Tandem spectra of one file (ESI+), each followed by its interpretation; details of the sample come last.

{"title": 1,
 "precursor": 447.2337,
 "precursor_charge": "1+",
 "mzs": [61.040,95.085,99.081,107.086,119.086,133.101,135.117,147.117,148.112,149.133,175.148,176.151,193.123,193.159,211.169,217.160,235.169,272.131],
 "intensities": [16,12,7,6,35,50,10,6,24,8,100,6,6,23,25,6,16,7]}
Low-mass fragments fit 149.133 C11H17+, 148.112 C10H14N+, 147.117 C11H15+, 135.117 C10H15+, 133.101 C10H13+, 119.086 C9H11+, 107.086 C8H11+, 99.081 C6H11O+, 95.085 C7H11+. Formula candidates: C20H35N2O9+ (97% of fragment height); C21H39N2O4S2+ (100% of fragment height). Eluted at 3.3 min.

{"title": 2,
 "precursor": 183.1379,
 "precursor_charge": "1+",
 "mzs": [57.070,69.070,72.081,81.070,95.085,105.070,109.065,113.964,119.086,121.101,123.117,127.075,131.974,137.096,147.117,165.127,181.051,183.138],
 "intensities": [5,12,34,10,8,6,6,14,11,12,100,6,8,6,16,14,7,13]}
C11H19O2+; most likely C11H18O2 as [M+H]+. No structure assigned. Eluted at 3.2 min.
Peaks:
  57.070 C4H9+
  69.070 C5H9+
  81.070 C6H9+
  95.085 C7H11+ (C4H8O2 lost)
  105.070 C8H9+ (C3H10O2 lost)
  109.065 C7H9O+ (C4H10O lost)
  119.086 C9H11+ (C2H8O2 lost)
  121.101 C9H13+ (C2H6O2 lost)
  123.117 C9H15+ (C2H4O2 lost)
  127.075 C7H11O2+ (C4H8 lost)
  137.096 C9H13O+ (C2H6O lost)
  147.117 C11H15+ (2 H2O lost)
  165.127 C11H17O+ (H2O lost)
  183.138 precursor
Candidates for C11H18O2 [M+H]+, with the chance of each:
  CC1(C)CCCC2(C)OC(=O)CC12: 9%
  6-(3-hexenyl)tetrahydro-2H-pyran-2-one, CCC=CCCC1CCCC(=O)O1: 7%
  none of these: 84%

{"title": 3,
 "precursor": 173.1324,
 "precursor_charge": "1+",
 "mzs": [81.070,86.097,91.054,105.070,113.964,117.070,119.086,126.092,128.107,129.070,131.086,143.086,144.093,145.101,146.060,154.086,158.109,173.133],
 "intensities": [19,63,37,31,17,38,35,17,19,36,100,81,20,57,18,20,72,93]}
Precursor loses C2H4 to 145.101, C3H6 to 131.086, C4H8 to 117.070, C5H8 to 105.070. Low-mass fragments fit 145.101 C11H13+, 143.086 C11H11+, 131.086 C10H11+, 129.070 C10H9+, 119.086 C9H11+, 117.070 C9H9+, 105.070 C8H9+, 91.054 C7H7+, 81.070 C6H9+. Commonly read as 91.054 (benzyl or tropylium), though other structures fit. Eluted at 3.1 min.

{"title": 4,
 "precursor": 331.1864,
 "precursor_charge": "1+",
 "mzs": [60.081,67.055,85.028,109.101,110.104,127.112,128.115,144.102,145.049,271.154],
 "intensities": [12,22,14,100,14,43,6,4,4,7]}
Ion formula probably C15H27N2O6+. Eluted at 3.4 min.
Peaks:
  60.081 C3H10N+
  67.055 C5H7+
  85.028 C4H5O2+
  109.101 C8H13+
  127.112 C8H15O+
  145.049 C6H9O4+
  271.154 C14H23O5+ (CH4N2O lost)

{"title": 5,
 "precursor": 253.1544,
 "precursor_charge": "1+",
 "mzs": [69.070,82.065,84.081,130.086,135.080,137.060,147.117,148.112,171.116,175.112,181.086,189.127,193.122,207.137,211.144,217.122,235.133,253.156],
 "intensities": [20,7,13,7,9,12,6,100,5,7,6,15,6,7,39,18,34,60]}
Ion formula probably C13H21N2O3+. The call may need more than this one scan. Eluted at 3.3 min.
Peaks:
  69.070 C5H9+
  82.065 C5H8N+
  84.081 C5H10N+
  130.086 C6H12NO2+
  135.080 C9H11O+
  137.060 C8H9O2+
  147.117 C11H15+
  148.112 C10H14N+
  175.112 C12H15O+ (CH6N2O2 lost)
  181.086 C10H13O3+ (C3H8N2 lost)
  193.122 C12H17O2+ (CH4N2O lost)
  211.144 C11H19N2O2+ (C2H2O lost)
  253.156 precursor

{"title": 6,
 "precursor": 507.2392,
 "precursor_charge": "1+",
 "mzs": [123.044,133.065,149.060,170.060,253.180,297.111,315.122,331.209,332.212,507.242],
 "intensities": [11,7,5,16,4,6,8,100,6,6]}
Ion formula probably C21H40NaO12+. This ion alone may not settle the call. Eluted at 3.1 min.
Peaks:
  123.044 C7H7O2+
  133.065 C9H9O+
  149.060 C9H9O2+
  331.209 C15H32NaO6+
  507.242 precursor

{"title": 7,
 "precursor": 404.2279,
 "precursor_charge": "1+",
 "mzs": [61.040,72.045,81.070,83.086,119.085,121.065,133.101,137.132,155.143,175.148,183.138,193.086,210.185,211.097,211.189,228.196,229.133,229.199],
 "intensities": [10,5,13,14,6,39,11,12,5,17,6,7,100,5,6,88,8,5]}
Ion formula probably C19H34NO8+. Eluted at 3.3 min.
Peaks:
  72.045 C3H6NO+
  81.070 C6H9+
  83.086 C6H11+
  119.085 C9H11+
  121.065 C8H9O+
  133.101 C10H13+
  137.132 C10H17+
  155.143 C10H19O+
  175.148 C13H19+
  183.138 C11H19O2+
  193.086 C11H13O3+
  210.185 C13H24NO+
  211.097 C11H15O4+
  228.196 C13H26NO2+

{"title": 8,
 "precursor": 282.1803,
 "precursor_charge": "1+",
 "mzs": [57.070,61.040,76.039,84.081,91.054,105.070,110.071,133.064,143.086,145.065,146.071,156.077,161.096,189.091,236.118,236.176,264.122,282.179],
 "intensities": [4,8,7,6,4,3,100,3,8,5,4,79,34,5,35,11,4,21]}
C14H24N3O3+; most likely C14H23N3O3 as [M+H]+. No structure assigned. Eluted at 3.1 min.
Peaks:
  76.039 C2H6NO2+
  84.081 C5H10N+
  91.054 C7H7+
  110.071 C5H8N3+
  143.086 C11H11+
  145.065 C10H9O+
  156.077 C6H10N3O2+
  161.096 C11H13O+
  189.091 C12H13O2+ (C2H11N3O lost)
  236.176 C13H22N3O+ (CH2O2 lost)
  282.179 precursor

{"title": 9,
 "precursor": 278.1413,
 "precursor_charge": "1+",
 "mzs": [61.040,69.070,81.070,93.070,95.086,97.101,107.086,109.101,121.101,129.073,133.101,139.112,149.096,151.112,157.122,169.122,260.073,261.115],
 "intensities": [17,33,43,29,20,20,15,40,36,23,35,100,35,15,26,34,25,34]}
C12H24NO4S+; most likely C12H23NO4S as [M+H]+. No structure assigned. This scan alone may not settle the call. Eluted at 3.5 min.
Peaks:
  69.070 C5H9+
  81.070 C6H9+
  93.070 C7H9+
  95.086 C7H11+
  97.101 C7H13+
  107.086 C8H11+
  109.101 C8H13+
  121.101 C9H13+
  129.073 C7H13S+
  133.101 C10H13+
  139.112 C9H15O+
  149.096 C10H13O+
  151.112 C10H15O+
  157.122 C9H17O2+
  169.122 C10H17O2+
  261.115 C12H21O4S+ (NH3 lost)

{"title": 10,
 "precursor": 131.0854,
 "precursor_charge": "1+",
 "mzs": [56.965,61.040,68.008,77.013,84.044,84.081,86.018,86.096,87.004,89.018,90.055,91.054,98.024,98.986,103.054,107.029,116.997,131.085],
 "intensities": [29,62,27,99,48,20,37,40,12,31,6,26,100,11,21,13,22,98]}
Precursor loses C2H4 to 103.054. Low-mass fragments fit 103.054 C8H7+, 91.054 C7H7+. Commonly read as 91.054 (benzyl or tropylium), though other structures fit. Eluted at 3.4 min.

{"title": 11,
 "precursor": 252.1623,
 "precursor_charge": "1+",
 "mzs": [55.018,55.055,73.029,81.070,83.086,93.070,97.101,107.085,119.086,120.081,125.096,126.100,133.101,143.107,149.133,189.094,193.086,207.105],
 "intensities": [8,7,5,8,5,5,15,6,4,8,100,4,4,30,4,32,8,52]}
Precursor loses C2H7N to 207.105. Formula candidates: C11H26NO3S+ (90% of fragment height). If right, neutral C11H25NO3S, [M+H]+. If C11H26NO3S+: main product ions: 207.105 C9H19O3S+, 189.094 C9H17O2S+, 149.133 C11H17+, 143.107 C8H15O2+, 133.101 C10H13+, 125.096 C8H13O+, 120.081 C8H10N+, 119.086 C9H11+, 107.085 C8H11+, 97.101 C7H13+, 93.070 C7H9+, 83.086 C6H11+, 81.070 C6H9+, 73.029 C3H5O2+, 55.055 C4H7+, 55.018 C3H3O+. Eluted at 3.2 min.

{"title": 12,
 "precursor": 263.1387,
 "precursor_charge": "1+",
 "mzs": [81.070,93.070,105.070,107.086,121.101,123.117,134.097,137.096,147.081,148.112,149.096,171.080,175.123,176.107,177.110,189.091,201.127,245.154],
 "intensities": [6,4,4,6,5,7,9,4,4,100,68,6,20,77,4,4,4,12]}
Ion formula probably C14H19N2O3+. The call may need more than this one scan. Eluted at 3.3 min.
Peaks:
  81.070 C6H9+
  105.070 C8H9+
  107.086 C8H11+
  121.101 C9H13+
  123.117 C9H15+
  134.097 C9H12N+
  137.096 C9H13O+
  148.112 C10H14N+
  149.096 C10H13O+
  171.080 C12H11O+ (C2H8N2O2 lost)
  175.123 C11H15N2+ (C3H4O3 lost)
  176.107 C11H14NO+ (C3H5NO2 lost)
  189.091 C12H13O2+ (C2H6N2O lost)

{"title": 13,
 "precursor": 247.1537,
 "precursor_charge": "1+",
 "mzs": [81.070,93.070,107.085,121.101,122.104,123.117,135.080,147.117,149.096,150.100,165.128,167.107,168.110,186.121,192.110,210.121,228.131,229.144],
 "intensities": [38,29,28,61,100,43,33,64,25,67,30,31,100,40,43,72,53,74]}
C12H23O5+; most likely C12H22O5 as [M+H]+. No structure assigned. Eluted at 3.4 min.
Peaks:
  81.070 C6H9+
  93.070 C7H9+
  107.085 C8H11+
  121.101 C9H13+
  123.117 C9H15+
  135.080 C9H11O+
  147.117 C11H15+
  149.096 C10H13O+ (C2H10O4 lost)
  165.128 C11H17O+ (CH6O4 lost)
  167.107 C10H15O2+ (C2H8O3 lost)
  229.144 C12H21O4+ (H2O lost)

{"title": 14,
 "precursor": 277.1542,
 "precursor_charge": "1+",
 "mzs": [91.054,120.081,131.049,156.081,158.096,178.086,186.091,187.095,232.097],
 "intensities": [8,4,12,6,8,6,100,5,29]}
Ion formula probably C15H21N2O3+. This ion alone may not settle the call. Eluted at 3.2 min.
Peaks:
  91.054 C7H7+
  120.081 C8H10N+
  131.049 C9H7O+
  156.081 C11H10N+
  158.096 C11H12N+
  178.086 C10H12NO2+ (C5H9NO lost)
  186.091 C12H12NO+ (C3H9NO2 lost)
  232.097 C13H14NO3+ (C2H7N lost)

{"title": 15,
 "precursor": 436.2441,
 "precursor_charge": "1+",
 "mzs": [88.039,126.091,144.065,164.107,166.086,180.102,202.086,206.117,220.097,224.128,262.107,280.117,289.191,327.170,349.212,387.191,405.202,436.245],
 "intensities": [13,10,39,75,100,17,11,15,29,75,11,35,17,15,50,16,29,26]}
Precursor loses CH5N to 405.202. Formula candidates: C22H34N3O6+ (100% of fragment height). If right, neutral C22H33N3O6, [M+H]+. If C22H34N3O6+: main product ions: 405.202 C21H29N2O6+, 387.191 C21H27N2O5+, 349.212 C19H29N2O4+, 327.170 C19H23N2O3+, 289.191 C17H25N2O2+, 280.117 C14H18NO5+, 262.107 C14H16NO4+, 224.128 C12H18NO3+, 220.097 C12H14NO3+, 206.117 C12H16NO2+, 202.086 C12H12NO2+, 180.102 C10H14NO2+, 166.086 C9H12NO2+, 164.107 C10H14NO+, 144.065 C6H10NO3+, 126.091 C7H12NO+, 88.039 C3H6NO2+. Eluted at 3.4 min.

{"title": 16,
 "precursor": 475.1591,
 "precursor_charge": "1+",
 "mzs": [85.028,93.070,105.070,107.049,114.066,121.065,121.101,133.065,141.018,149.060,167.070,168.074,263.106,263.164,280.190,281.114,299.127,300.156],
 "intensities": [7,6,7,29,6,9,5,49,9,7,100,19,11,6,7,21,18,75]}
C24H27O10+; most likely C24H26O10 as [M+H]+. No structure assigned. This scan alone may not settle the call. Eluted at 3.5 min.
Peaks:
  85.028 C4H5O2+
  93.070 C7H9+
  105.070 C8H9+
  107.049 C7H7O+
  121.065 C8H9O+
  121.101 C9H13+
  133.065 C9H9O+
  141.018 C6H5O4+
  149.060 C9H9O2+
  167.070 C9H11O3+
  263.106 C18H15O2+
  263.164 C16H23O3+
  299.127 C18H19O4+
Candidates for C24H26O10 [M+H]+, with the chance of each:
  Enterolactone 3''-glucuronide, O=C1OCC(Cc2cccc(OC3OC(C(=O)O)C(O)C(O)C3O)c2)C1Cc1cccc(O)c1: 33%
  Enterolactone 3'-glucuronide, O=C1OCC(Cc2cccc(O)c2)C1Cc1cccc(OC2OC(C(=O)O)C(O)C(O)C2O)c1: 29%
  none of these: 38%

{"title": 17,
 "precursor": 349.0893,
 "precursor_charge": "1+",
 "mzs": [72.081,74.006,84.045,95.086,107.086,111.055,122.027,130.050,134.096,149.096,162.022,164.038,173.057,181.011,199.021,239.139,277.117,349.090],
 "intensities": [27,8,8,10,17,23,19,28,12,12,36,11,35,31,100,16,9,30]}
C15H18NaO8+; most likely C15H18O8 as [M+Na]+. No structure assigned. This scan alone may not settle the call. Eluted at 3.0 min.
Peaks:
  95.086 C7H11+
  107.086 C8H11+
  149.096 C10H13O+
  173.057 C9H10NaO2+
  181.011 C6H6NaO5+
  199.021 C6H8NaO6+
  349.090 precursor

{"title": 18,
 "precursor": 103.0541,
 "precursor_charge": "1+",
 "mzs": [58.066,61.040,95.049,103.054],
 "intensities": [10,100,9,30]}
Composition C8H7+; not identified further. Possibly formed in the source. Much of the strong signal is not assigned to this ion. Eluted at 3.0 min.

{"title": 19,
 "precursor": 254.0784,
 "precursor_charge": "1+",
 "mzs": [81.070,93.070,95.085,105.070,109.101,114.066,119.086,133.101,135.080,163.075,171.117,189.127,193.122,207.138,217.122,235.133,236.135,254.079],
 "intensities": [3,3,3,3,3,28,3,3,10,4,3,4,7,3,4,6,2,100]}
Composition C13H13NNaO3+; not identified further. This ion alone may not settle the call. Eluted at 3.2 min.

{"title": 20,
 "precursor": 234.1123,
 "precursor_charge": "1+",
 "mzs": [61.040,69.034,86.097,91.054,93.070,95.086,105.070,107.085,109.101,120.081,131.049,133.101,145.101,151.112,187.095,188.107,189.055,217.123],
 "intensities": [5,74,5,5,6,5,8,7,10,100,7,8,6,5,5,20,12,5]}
[M+H]+ of C13H15NO3; best candidate, uncertain: 2-[[(E)-but-2-enoyl]amino]-3-phenylpropanoic acid, CC=CC(=O)NC(Cc1ccccc1)C(=O)O. Eluted at 3.5 min.
Peaks:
  69.034 C4H5O+
  86.097 C5H12N+
  91.054 C7H7+
  93.070 C7H9+
  95.086 C7H11+
  105.070 C8H9+
  107.085 C8H11+
  109.101 C8H13+
  120.081 C8H10N+
  131.049 C9H7O+
  133.101 C10H13+
  145.101 C11H13+ (C2H3NO3 lost)
  151.112 C10H15O+ (C3HNO2 lost)
  188.107 C12H14NO+ (CH2O2 lost)
  189.055 C11H9O3+ (C2H7N lost)
Candidates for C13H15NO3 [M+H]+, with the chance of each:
  2-[[(E)-but-2-enoyl]amino]-3-phenylpropanoic acid, CC=CC(=O)NC(Cc1ccccc1)C(=O)O: 53%
  2-(cyclopropanecarbonylamino)-3-phenylpropanoic acid, O=C(NC(Cc1ccccc1)C(=O)O)C1CC1: 6%
  2-(2-methylprop-2-enoylamino)-3-phenylpropanoic acid, C=C(C)C(=O)NC(Cc1ccccc1)C(=O)O: 4%
  none of these: 37%

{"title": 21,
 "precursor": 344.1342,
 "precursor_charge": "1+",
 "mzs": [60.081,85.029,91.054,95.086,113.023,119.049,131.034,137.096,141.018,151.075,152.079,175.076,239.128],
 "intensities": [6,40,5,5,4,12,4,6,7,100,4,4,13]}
[M+NH4]+ of C15H18O8; a weak lead is 4-vinylguaiacol glucuronide, C=Cc1ccc(OC2OC(C(=O)O)C(O)C(O)C2O)c(OC)c1 or something close to it. Class: Organooxygen compounds. Eluted at 3.0 min.
Peaks:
  85.029 C4H5O2+
  91.054 C7H7+
  95.086 C7H11+
  119.049 C8H7O+
  137.096 C9H13O+
  141.018 C6H5O4+
  151.075 C9H11O2+
  239.128 C13H19O4+
Candidates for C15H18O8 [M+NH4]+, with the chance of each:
  4-vinylguaiacol glucuronide, C=Cc1ccc(OC2OC(C(=O)O)C(O)C(O)C2O)c(OC)c1: 22%
  none of these: 78%

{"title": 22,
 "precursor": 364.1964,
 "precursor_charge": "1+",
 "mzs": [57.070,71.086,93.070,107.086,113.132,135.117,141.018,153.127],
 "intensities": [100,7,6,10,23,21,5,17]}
C16H30NO8+; most likely C16H26O8 as [M+NH4]+. No structure assigned. This scan alone may not settle the call. Eluted at 3.2 min.
Peaks:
  57.070 C4H9+
  71.086 C5H11+
  93.070 C7H9+
  107.086 C8H11+
  113.132 C8H17+
  135.117 C10H15+
  141.018 C6H5O4+
  153.127 C10H17O+

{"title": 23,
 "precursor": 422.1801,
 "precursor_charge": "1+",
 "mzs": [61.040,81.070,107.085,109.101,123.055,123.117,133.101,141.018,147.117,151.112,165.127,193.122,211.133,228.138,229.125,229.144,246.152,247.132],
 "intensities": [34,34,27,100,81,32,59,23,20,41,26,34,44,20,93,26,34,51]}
Ion formula probably C21H28NO8+. This ion alone may not settle the call. Eluted at 3.5 min.
Peaks:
  81.070 C6H9+
  107.085 C8H11+
  109.101 C8H13+
  123.117 C9H15+
  133.101 C10H13+
  141.018 C6H5O4+
  147.117 C11H15+
  151.112 C10H15O+
  165.127 C11H17O+
  193.122 C12H17O2+
  211.133 C12H19O3+
  228.138 C15H18NO+
  229.144 C12H21O4+
  247.132 C15H19O3+

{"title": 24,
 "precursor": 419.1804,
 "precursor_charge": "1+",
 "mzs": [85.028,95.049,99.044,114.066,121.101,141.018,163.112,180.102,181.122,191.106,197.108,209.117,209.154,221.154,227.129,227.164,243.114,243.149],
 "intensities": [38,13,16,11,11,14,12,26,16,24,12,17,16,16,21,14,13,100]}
Precursor loses C6H8O6 to 243.149. Formula candidates: C21H27N2O7+ (96% of fragment height). If right, neutral C21H26N2O7, [M+H]+. If C21H27N2O7+: assigned ions: 243.149 C15H19N2O+, 243.114 C14H15N2O2+, 227.164 C13H23O3+, 227.129 C12H19O4+, 221.154 C14H21O2+, 209.154 C13H21O2+, 209.117 C12H17O3+, 197.108 C13H13N2+, 191.106 C12H15O2+, 181.122 C11H17O2+, 180.102 C10H14NO2+, 163.112 C11H15O+, 141.018 C6H5O4+, 121.101 C9H13+, 99.044 C5H7O2+, 95.049 C6H7O+, 85.028 C4H5O2+. Eluted at 3.4 min.

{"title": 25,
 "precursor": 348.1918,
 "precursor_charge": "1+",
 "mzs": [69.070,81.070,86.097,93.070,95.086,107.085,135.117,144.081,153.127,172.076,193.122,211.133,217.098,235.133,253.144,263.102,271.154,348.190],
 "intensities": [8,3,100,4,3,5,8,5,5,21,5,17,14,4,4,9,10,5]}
Formula candidates: C18H26N3O4+ (97% of fragment height). If right, neutral C18H25N3O4, [M+H]+. If C18H26N3O4+: main product ions: 263.102 C13H15N2O4+, 217.098 C12H13N2O2+, 211.133 C12H19O3+, 193.122 C12H17O2+, 172.076 C11H10NO+, 153.127 C10H17O+, 144.081 C10H10N+, 135.117 C10H15+, 107.085 C8H11+, 86.097 C5H12N+, 69.070 C5H9+. Eluted at 3.3 min.

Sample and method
Species: Homo sapiens
Acquired on: Q Exactive
Run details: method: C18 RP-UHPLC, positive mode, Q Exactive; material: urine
Dataset: IIN - Seed Urine Data
Tags: Urine, Diabetes, Human
